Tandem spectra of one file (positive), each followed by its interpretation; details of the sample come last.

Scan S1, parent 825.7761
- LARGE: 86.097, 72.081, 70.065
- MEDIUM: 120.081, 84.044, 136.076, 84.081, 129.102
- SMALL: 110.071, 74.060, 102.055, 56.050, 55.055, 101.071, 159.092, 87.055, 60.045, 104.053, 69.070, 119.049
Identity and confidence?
Not annotated. Retention 128 s.

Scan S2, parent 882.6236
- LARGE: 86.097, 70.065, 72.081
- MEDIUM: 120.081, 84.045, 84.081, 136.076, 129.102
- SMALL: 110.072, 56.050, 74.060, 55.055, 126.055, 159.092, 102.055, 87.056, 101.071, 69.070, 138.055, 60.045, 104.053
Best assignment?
No confident match or formula. Retention 131 s.

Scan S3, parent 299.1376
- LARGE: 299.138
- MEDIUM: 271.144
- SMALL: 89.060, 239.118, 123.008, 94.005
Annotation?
Ranked ion formulas (unconfirmed): C17H19N2O3+ (100% of fragment height). Retention 177 s.

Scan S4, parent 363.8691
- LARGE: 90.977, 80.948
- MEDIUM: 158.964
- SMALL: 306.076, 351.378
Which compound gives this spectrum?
Likely inorganic or metal-containing ion. (p = 0.65). Retention 358 s.

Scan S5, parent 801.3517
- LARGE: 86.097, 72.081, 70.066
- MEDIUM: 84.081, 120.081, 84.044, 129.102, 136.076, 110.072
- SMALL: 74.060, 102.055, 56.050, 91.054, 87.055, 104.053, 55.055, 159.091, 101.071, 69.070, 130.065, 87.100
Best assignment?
Not annotated. Retention 128 s.

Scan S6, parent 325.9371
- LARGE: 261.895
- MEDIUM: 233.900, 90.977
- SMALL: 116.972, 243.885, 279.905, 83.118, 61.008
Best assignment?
Likely inorganic or metal-containing ion. (p = 0.80). Retention 181 s.

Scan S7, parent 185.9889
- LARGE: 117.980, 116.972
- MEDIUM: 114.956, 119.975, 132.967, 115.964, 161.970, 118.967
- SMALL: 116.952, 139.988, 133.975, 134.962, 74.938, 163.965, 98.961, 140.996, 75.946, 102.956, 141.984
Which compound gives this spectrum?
Likely inorganic or metal-containing ion. (p = 0.80). Retention 357 s.

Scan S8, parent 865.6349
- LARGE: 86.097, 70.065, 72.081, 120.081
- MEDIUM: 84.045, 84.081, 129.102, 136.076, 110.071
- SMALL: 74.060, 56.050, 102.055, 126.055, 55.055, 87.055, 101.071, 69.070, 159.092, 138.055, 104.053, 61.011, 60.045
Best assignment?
No annotation. Retention 130 s.
